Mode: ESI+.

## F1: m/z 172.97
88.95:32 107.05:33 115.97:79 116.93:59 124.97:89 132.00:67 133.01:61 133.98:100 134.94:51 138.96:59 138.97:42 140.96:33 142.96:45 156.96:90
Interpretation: Reads as inorganic or metal-containing ion. tR 3.8 min.

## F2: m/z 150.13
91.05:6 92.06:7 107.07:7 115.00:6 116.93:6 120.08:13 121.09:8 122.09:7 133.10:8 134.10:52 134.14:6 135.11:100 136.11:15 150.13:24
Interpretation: Best ion formula, uncertain: C10H16N+. tR 4.4 min.

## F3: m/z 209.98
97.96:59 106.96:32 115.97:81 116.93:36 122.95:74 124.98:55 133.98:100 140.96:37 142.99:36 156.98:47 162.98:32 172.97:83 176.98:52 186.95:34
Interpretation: Reads as inorganic or metal-containing ion. tR 3.9 min.

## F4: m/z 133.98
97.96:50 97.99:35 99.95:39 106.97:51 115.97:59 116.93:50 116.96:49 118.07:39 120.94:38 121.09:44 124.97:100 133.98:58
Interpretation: Reads as inorganic or metal-containing ion. tR 4.4 min.

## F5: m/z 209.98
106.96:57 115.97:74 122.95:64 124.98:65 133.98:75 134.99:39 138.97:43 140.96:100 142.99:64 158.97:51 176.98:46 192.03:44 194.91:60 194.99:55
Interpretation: Reads as inorganic or metal-containing ion. tR 3.8 min.

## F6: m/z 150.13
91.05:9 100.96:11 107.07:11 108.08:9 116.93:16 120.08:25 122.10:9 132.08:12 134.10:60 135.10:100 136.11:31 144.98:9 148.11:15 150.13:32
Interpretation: Composition C10H16N+; not identified further. tR 3.9 min.

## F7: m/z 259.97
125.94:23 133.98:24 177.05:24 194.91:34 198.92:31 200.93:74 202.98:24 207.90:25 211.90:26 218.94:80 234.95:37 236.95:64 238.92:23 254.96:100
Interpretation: Reads as inorganic or metal-containing ion. tR 3.8 min.

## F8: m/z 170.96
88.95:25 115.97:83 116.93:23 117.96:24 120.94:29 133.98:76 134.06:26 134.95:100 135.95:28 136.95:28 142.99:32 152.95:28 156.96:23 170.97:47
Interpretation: Reads as inorganic or metal-containing ion. tR 3.6 min.
